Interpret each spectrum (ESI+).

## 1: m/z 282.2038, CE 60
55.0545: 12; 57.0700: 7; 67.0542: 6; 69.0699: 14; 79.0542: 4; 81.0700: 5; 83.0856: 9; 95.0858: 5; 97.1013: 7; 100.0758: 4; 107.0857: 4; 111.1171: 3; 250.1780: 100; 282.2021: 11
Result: Losses from the precursor: CH4O to 250.1780. By mass alone: 97.1013 C7H13+, 83.0856 C6H11+, 81.0700 C6H9+, 69.0699 C5H9+, 67.0542 C5H7+, 57.0700 C4H9+, 55.0545 C4H7+. Candidate ion formulas, none certain: C14H29NNaO3+ (100% of fragment height). Eluted at 8.0 min.

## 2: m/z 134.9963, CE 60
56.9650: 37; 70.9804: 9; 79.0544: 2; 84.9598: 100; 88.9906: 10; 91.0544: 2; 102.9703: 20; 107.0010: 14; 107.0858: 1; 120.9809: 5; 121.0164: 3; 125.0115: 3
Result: Likely calcium adduct ion: CaC2H7O4+. Eluted at 8.2 min.

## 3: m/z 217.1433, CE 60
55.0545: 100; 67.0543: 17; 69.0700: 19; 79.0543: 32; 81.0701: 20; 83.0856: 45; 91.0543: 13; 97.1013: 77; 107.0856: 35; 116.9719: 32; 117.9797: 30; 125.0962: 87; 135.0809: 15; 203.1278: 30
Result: Tentatively the lipid MG 8:0;O (C11H22O5, [M+H-H2O]+). Eluted at 8.1 min.
Peak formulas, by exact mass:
  55.0545 C4H7+ (loss of C7H14O4)
  67.0543 C5H7+ (loss of C6H14O4)
  69.0700 C5H9+ (loss of C6H12O4)
  79.0543 C6H7+ (loss of C5H14O4)
  81.0701 C6H9+ (loss of C5H12O4)
  83.0856 C6H11+ (loss of C5H10O4)
  91.0543 C7H7+ (loss of C4H14O4)
  97.1013 C7H13+ (loss of C4H8O4)
  107.0856 C8H11+ (loss of C3H10O4)
  125.0962 C8H13O+ (loss of C3H8O3)
  135.0809 C9H11O+ (loss of C2H10O3)
  203.1278 C10H19O4+ (loss of CH2)

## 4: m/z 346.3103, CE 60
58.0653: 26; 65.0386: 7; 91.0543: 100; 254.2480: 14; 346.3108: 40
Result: [M]+ of C23H40NO; a weak lead is CC(=O)CCCCCCCCCCCC[N+](C)(C)Cc1ccccc1 or something close to it. Likely class: Benzene and substituted derivatives. Eluted at 7.9 min.
Candidates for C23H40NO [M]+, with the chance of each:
  CC(=O)CCCCCCCCCCCC[N+](C)(C)Cc1ccccc1 0.62
  something else 0.38
Peak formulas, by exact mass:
  58.0653 C3H8N+
  65.0386 C5H5+
  91.0543 C7H7+
  254.2480 C16H32NO+ (loss of C7H8)
  346.3108 C23H40NO+ precursor

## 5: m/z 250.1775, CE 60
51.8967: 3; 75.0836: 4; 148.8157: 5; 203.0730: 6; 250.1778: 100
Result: Composition C13H25NNaO2+; not identified further. Another ion of the same compound would help confirm this. Eluted at 8.0 min.

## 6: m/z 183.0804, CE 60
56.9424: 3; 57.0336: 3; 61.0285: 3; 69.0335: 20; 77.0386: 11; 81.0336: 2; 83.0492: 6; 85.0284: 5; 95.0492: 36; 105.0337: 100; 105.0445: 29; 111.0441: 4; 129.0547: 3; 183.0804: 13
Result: [M+H]+ of C13H10O, probably Benzophenone, O=C(c1ccccc1)c1ccccc1. Likely class: Benzene and substituted derivatives. The spectrum may be mixed. Eluted at 8.1 min.
Candidates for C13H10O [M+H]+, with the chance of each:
  Benzophenone, O=C(c1ccccc1)c1ccccc1 0.70
  C=C1C=CC=C1C(=O)c1ccccc1 (in silico) 0.03
  something else 0.27
Peak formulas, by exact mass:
  69.0335 C4H5O+ (loss of C9H6)
  77.0386 C6H5+ phenyl
  83.0492 C5H7O+ (loss of C8H4)
  95.0492 C6H7O+ (loss of C7H4)
  105.0337 C7H5O+ benzoyl
  183.0804 C13H11O+ precursor

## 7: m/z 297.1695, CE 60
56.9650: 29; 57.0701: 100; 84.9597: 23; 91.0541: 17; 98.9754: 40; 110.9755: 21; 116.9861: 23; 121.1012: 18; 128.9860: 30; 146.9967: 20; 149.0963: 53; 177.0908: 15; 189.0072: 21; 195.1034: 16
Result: Tentative composition C16H25O5+. Eluted at 8.2 min.
Peak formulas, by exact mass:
  57.0701 C4H9+
  91.0541 C7H7+
  121.1012 C9H13+ (loss of C7H12O5)
  149.0963 C10H13O+ (loss of C6H12O4)
  177.0908 C11H13O2+ (loss of C5H12O3)

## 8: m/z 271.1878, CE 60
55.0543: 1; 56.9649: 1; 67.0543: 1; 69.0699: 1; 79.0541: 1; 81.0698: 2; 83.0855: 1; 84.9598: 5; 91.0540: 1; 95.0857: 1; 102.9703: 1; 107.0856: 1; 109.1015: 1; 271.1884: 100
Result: Ion C13H28NaO4+, likely [M+Na]+ of C13H28O4; structure open. Likely class: Organooxygen compounds. Another ion of the same compound would help confirm this. Eluted at 8.2 min.
Peak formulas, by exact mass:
  55.0543 C4H7+
  67.0543 C5H7+
  69.0699 C5H9+
  79.0541 C6H7+ (loss of C7H21NaO4)
  81.0698 C6H9+ (loss of C7H19NaO4)
  83.0855 C6H11+ (loss of C7H17NaO4)
  91.0540 C7H7+ (loss of C6H21NaO4)
  95.0857 C7H11+ (loss of C6H17NaO4)
  107.0856 C8H11+ (loss of C5H17NaO4)
  109.1015 C8H13+ (loss of C5H15NaO4)
  271.1884 C13H28NaO4+ precursor

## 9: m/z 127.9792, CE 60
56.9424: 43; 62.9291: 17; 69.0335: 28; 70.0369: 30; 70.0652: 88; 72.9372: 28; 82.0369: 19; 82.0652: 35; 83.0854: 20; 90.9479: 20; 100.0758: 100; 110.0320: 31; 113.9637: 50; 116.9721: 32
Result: No confident match or formula. Eluted at 8.0 min.

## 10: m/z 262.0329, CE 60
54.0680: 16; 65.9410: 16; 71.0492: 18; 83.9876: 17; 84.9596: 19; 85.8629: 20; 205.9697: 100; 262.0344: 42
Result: Reads as inorganic or metal-containing ion. Eluted at 8.0 min.

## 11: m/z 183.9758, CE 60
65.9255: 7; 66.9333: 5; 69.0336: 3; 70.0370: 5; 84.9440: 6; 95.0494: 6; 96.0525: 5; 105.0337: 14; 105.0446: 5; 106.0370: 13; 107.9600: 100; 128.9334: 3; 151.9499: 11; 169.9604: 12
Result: Reads as inorganic or metal-containing ion. Eluted at 8.1 min.

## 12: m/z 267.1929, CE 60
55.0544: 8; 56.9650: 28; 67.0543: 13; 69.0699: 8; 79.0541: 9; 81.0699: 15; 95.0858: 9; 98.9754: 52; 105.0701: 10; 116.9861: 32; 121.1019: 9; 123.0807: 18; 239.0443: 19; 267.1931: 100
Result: Ion C14H28NaO3+, likely [M+Na]+ of C14H28O3; structure open. Eluted at 8.1 min.

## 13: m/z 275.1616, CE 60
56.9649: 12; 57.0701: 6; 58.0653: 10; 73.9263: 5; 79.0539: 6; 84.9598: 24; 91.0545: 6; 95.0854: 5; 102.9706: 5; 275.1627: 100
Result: Composition C15H24NaO3+; not identified further. Another ion of the same compound would help confirm this. Eluted at 8.2 min.

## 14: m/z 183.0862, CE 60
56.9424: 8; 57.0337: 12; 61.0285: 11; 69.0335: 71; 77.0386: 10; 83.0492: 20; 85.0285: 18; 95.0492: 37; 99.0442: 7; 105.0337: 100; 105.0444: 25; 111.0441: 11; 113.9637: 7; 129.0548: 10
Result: Tentative composition C6H15O6+. The spectrum may be mixed. Eluted at 8.1 min.

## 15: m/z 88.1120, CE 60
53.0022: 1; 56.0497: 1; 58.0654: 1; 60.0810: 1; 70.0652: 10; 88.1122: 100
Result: Composition C5H14N+; not identified further. Eluted at 8.1 min.

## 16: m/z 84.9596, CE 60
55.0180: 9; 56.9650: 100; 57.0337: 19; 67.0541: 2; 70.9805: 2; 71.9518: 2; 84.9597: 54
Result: Reads as inorganic or metal-containing ion. Eluted at 8.1 min.

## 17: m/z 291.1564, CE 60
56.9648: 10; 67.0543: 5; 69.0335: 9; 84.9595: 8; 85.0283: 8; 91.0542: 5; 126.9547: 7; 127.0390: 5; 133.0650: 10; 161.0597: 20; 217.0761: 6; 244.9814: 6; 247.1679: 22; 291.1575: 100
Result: Losses from the precursor: CO2 to 247.1679. By mass alone: 127.0390 C6H7O3+, 91.0542 C7H7+, 85.0283 C4H5O2+, 69.0335 C4H5O+, 67.0543 C5H7+. Often a marker: 91.0542 (benzyl or tropylium); isomers are possible. Eluted at 8.2 min.

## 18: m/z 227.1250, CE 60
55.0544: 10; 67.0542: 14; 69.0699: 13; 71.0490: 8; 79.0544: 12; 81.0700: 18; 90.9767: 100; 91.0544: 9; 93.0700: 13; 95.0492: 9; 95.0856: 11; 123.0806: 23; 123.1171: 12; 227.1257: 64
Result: Tentative composition C10H20NaO4+. The call may need more than this one scan. Eluted at 8.0 min.
Peak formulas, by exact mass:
  55.0544 C4H7+ (loss of C6H13NaO4)
  67.0542 C5H7+ (loss of C5H13NaO4)
  69.0699 C5H9+ (loss of C5H11NaO4)
  71.0490 C4H7O+ (loss of C6H13NaO3)
  79.0544 C6H7+ (loss of C4H13NaO4)
  81.0700 C6H9+ (loss of C4H11NaO4)
  91.0544 C7H7+ (loss of C3H13NaO4)
  93.0700 C7H9+ (loss of C3H11NaO4)
  95.0492 C6H7O+ (loss of C4H13NaO3)
  95.0856 C7H11+ (loss of C3H9NaO4)
  123.0806 C8H11O+ (loss of C2H9NaO3)
  123.1171 C9H15+ (loss of CH5NaO4)
  227.1257 C10H20NaO4+ precursor

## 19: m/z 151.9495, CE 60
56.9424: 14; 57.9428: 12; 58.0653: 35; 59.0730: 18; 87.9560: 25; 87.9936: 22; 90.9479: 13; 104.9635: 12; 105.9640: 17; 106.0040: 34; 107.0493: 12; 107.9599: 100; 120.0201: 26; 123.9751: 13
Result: Losses from the precursor: CO2 to 107.9599. Eluted at 8.1 min.

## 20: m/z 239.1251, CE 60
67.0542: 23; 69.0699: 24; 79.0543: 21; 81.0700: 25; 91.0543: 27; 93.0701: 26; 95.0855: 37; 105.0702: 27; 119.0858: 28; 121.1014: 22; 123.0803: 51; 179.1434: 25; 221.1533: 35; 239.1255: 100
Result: Ion C11H20NaO4+, likely [M+Na]+ of C11H20O4; structure open. This scan alone may not settle the call. Eluted at 8.1 min.
Peak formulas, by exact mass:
  67.0542 C5H7+ (loss of C6H13NaO4)
  69.0699 C5H9+ (loss of C6H11NaO4)
  79.0543 C6H7+ (loss of C5H13NaO4)
  81.0700 C6H9+ (loss of C5H11NaO4)
  91.0543 C7H7+ (loss of C4H13NaO4)
  93.0701 C7H9+ (loss of C4H11NaO4)
  95.0855 C7H11+ (loss of C4H9NaO4)
  105.0702 C8H9+ (loss of C3H11NaO4)
  119.0858 C9H11+ (loss of C2H9NaO4)
  121.1014 C9H13+ (loss of C2H7NaO4)
  123.0803 C8H11O+ (loss of C3H9NaO3)
  239.1255 C11H20NaO4+ precursor

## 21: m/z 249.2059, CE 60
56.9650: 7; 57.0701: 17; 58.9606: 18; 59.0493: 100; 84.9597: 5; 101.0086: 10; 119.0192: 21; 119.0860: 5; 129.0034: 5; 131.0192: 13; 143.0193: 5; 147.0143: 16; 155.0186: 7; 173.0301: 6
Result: Ion C13H29O4+, likely [M+H]+ of C13H28O4; structure open. Likely class: Organooxygen compounds. Eluted at 8.2 min.
Peak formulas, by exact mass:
  57.0701 C4H9+ (loss of C9H20O4)
  59.0493 C3H7O+ (loss of C10H22O3)
  119.0860 C9H11+ (loss of C4H18O4)

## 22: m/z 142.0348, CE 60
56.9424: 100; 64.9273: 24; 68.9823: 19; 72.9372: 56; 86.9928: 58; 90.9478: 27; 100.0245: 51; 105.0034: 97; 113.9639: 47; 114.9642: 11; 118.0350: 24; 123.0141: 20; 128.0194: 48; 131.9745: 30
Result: Losses from the precursor: C2H2O to 100.0245. The spectrum may be mixed. Eluted at 8.2 min.

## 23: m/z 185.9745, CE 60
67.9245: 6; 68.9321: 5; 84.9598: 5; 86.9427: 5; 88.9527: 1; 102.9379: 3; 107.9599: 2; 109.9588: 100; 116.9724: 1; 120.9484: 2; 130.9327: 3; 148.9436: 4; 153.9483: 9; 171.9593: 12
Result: Reads as inorganic or metal-containing ion. Eluted at 7.9 min.

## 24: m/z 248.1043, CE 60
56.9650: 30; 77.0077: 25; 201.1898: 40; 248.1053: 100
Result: Composition C15H15NNaO+; not identified further. Another ion of the same compound would help confirm this. Eluted at 8.0 min.

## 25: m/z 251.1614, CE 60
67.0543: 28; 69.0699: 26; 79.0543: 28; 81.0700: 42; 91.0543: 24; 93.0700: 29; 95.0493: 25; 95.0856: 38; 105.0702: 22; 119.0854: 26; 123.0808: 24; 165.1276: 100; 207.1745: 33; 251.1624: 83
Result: By mass alone: 95.0856 C7H11+, 81.0700 C6H9+, 69.0699 C5H9+, 67.0543 C5H7+. Eluted at 8.2 min.

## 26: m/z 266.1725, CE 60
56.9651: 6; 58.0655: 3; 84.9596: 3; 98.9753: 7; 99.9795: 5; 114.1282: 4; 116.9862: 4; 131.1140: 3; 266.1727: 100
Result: Composition C13H25NNaO3+; not identified further. Another ion of the same compound would help confirm this. Eluted at 7.9 min.

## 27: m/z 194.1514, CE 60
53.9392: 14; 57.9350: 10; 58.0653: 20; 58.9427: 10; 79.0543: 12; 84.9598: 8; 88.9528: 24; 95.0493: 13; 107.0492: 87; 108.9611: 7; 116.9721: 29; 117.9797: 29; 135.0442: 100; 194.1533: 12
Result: Composition C10H21NNaO+; not identified further. Another ion of the same compound would help confirm this. Some main peaks are unassigned, so the spectrum may be mixed. Eluted at 8.1 min.

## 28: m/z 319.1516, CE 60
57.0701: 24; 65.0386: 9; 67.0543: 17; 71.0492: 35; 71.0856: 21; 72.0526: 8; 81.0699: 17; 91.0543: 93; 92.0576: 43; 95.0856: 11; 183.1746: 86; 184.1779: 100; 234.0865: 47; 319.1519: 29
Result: Ion C16H24NaO5+, likely [M+Na]+ of C16H24O5; structure open. This scan alone may not settle the call. The spectrum may be mixed. Eluted at 8.2 min.
Peak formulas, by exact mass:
  57.0701 C4H9+
  65.0386 C5H5+
  67.0543 C5H7+
  71.0492 C4H7O+
  71.0856 C5H11+
  81.0699 C6H9+
  91.0543 C7H7+
  95.0856 C7H11+
  183.1746 C12H23O+ (loss of C4HNaO4)
  234.0865 C11H15NaO4+•
  319.1519 C16H24NaO5+ precursor

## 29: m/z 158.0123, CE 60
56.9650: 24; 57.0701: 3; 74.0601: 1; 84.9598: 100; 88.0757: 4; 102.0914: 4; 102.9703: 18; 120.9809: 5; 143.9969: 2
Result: Reads as inorganic or metal-containing ion. Eluted at 8.1 min.

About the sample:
Species: Cormus domestica
Acquired on: Thermo Q Exactive Orbitrap
Material: fruit
Time: T3 (ripening stage 3)
Method: positive mode, data-dependent top5 MS2
Extract: ethanol:water 4:1
Run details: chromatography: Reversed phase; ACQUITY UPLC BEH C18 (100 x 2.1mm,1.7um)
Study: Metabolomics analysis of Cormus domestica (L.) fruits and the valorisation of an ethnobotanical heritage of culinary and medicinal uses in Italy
